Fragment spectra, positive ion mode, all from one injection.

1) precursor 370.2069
strong (>30%): 132.013 [C4H6NO2S+] 145.031 [C6H9O2S+] 177.055 [C10H9O3+]
medium (5-30%): 110.098 [C7H12N+] 117.036 [C5H9OS+] 117.072 [C6H13S+] 119.087 [C9H11+] 137.060 [C8H9O2+] 147.118 [C11H15+] 149.065 [C6H13O2S+] 161.065 [C7H13O2S+] 178.057 206.193 [C14H24N+] 226.096 264.179 [C16H26NS+] 285.113 [C14H21O4S+ (C5H11N lost)] 286.120 310.184 [C17H28NO2S+ (C2H4O2 lost)] 311.182 324.201 [C18H30NO2S+ (CH2O2 lost)] 327.095 370.203 [precursor]
Result: Ion formula probably C19H32NO4S+. This scan alone may not settle the call. Estimated probability 0.73. Observed at 7.2 min.

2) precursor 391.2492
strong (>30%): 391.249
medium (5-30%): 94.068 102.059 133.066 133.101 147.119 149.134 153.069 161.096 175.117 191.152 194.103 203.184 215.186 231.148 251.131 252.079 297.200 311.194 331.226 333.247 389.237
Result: Ion formula probably C23H35O5+. This scan alone may not settle the call. Observed at 7.3 min.

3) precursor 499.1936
strong (>30%): 153.055 [C8H9O3+] 179.071 [C10H11O3+] 379.152 439.171 [C23H28NaO7+ (C2H4O2 lost)] 499.194 [precursor]
medium (5-30%): 131.050 [C9H7O+] 137.059 147.042 [C7H8NaO2+] 149.096 159.040 163.076 [C10H11O2+] 177.117 193.087 [C11H13O3+] 215.181 [C16H23+] 217.124 [C14H17O2+] 222.077 321.260 357.172 [C21H25O5+] 380.159 440.180 464.280 465.286
Result: Ion formula probably C25H32NaO9+. Estimated probability 0.78. Observed at 6.8 min.
Chance of each structure for C25H32O9 [M+Na]+: COc1cc(CCC(CC(CCc2cc(O)c(O)c(OC)c2)OC(C)=O)OC(C)=O)ccc1O 0.20; other 0.80

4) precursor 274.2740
strong (>30%): 274.274 [precursor]
medium (5-30%): 102.092 [C5H12NO+] 106.087 [C4H12NO2+] 256.265 [C16H34NO+ (H2O lost)] 257.265
weak (<5%): 99.987 102.113 117.073 117.962 118.997 137.103 145.067 152.011 152.948 177.096 177.115 198.224 [C13H28N+ (C3H8O2 lost)] 212.238 [C14H30N+ (C2H6O2 lost)] 213.067 230.247 [C14H32NO+ (C2H4O lost)] 241.078 259.168
Result: Ion formula probably C16H36NO2+. Estimated probability 0.84. Observed at 7.0 min.
Chance of each structure: Palmitic acid, CCCCCCCCCCCCCCCC(=O)O as [M+NH4]+ 0.22; Lauryldiethanolamine, CCCCCCCCCCCCN(CCO)CCO as [M+H]+ 0.07; other 0.71

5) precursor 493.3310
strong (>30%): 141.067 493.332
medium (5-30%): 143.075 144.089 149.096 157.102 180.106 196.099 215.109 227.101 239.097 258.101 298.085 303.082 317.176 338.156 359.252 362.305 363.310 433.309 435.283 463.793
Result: Ranked ion formulas (unconfirmed): C24H49N2O6S+ (score 0.09, explains 84%). Mass differences fit C2H4O2 to 433.309. Observed at 7.3 min.

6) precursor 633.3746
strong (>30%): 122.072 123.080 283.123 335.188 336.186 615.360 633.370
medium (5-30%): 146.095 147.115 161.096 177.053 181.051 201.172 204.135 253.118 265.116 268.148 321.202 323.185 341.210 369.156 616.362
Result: Ranked ion formulas (unconfirmed): C34H53N2O9+ (score 0.55, explains 90%). If right, neutral C34H52N2O9, [M+H]+. Assuming C34H53N2O9+: main product ions: 615.360 C34H51N2O8+, 369.156 C18H25O8+, 323.185 C18H27O5+, 321.202 C14H29N2O6+, 283.123 C20H15N2+, 253.118 C12H17N2O4+, 181.051 C9H9O4+, 177.053 C10H9O3+, 161.096 C11H13O+, 146.095 C10H12N+, 123.080 C8H11O+. Mass differences fit H2O to 615.360. Observed at 7.3 min.

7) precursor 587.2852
strong (>30%): 299.139 [C17H19N2O3+] 587.285 [precursor]
medium (5-30%): 133.086 167.091 [C6H15O5+] 177.109 178.113 187.112 [C13H15O+] 218.098 [C16H12N+] 253.127 254.129 [C15H16N3O+] 255.140 [C17H19O2+] 297.121 300.141 301.154 327.168 333.179 348.673 391.192 453.226 464.218 585.270 585.377
Result: Ion formula probably C33H39N4O6+. Estimated probability 0.53. Observed at 6.9 min.
Chance of each structure for C33H38N4O6 [M+H]+: CC=C1C(=Cc2[nH]c(C=c3[nH]c(=CC4=NC(=O)C(CC)=C4C)c(C)c3CCC(=O)O)c(CCC(=O)O)c2C)N=C(O)C1C 0.21; other 0.79

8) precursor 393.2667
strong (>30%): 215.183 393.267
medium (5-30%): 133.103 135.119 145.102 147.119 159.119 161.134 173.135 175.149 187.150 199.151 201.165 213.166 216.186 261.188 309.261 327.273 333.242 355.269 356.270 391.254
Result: Ion formula probably C23H37O5+. This scan alone may not settle the call. Much of the strong signal is not assigned to this ion. Observed at 7.4 min.

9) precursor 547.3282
strong (>30%): 255.150 [C16H19N2O+] 422.243 [C25H32N3O3+]
medium (5-30%): 256.151 423.247 424.252 547.329 [precursor]
weak (<5%): 257.154 271.143 299.173 362.226 [C23H28N3O+]
Result: C32H43N4O4+; most likely C32H42N4O4 as [M+H]+. No structure assigned. Estimated probability 0.77. Observed at 6.9 min.

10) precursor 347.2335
strong (>30%): 175.087 [C10H11N2O+] 192.066 [C10H10NO3+] 218.084 221.093 [C11H13N2O3+] 347.230 [precursor]
medium (5-30%): 130.068 149.071 [C8H9N2O+] 158.062 [C10H8NO+] 159.068 161.070 [C9H9N2O+] 162.081 172.080 174.055 [C10H8NO2+] 222.099 230.186 244.202 270.184 [C18H24NO+ (C2H7NO2 lost)] 274.207 287.212 [C18H27N2O+ (C2H4O2 lost)] 288.212 329.226 [C20H29N2O2+ (H2O lost)] 330.208 [C20H28NO3+ (NH3 lost)]
Result: C20H31N2O3+; most likely C20H30N2O3 as [M+H]+. No structure assigned. Estimated probability 0.87. Observed at 7.1 min.

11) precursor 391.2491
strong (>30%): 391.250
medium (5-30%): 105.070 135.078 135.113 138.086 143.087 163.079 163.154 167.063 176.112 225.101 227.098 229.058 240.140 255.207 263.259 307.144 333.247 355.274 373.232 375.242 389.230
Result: Ion formula probably C23H35O5+. This scan alone may not settle the call. Much of the strong signal is not assigned to this ion. Observed at 7.3 min.

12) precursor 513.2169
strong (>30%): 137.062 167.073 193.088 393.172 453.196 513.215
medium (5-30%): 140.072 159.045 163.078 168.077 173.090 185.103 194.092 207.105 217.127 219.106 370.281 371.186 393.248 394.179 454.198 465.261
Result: Mass differences fit C2H4O2 to 453.196. Observed at 7.5 min.

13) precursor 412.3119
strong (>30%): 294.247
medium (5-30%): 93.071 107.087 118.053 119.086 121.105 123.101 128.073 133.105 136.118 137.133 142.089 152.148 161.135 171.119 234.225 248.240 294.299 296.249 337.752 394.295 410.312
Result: Fragments with one fitting formula: 137.133 C10H17+, 107.087 C8H11+, 93.071 C7H9+. Observed at 7.5 min.

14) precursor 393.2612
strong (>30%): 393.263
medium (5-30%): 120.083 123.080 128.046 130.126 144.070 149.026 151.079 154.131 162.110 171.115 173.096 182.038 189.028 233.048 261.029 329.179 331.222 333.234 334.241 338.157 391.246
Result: Ion formula probably C23H37O5+. This scan alone may not settle the call. Observed at 7.0 min.

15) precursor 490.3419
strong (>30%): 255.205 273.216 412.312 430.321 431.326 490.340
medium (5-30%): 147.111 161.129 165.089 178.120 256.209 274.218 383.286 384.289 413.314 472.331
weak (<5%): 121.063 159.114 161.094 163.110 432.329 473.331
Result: Mass differences fit H2O to 472.331, C2H4O2 to 430.321. Fragments with one fitting formula: 147.111 C6H15N2O2+. Observed at 6.7 min.

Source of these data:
Organism: Homo sapiens
Mass spectrometer: maXis
Study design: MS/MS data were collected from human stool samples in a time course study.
This injection: method: maXis instrument, MS/MS; material: stool
Study: Human Stool Study from Human Stool
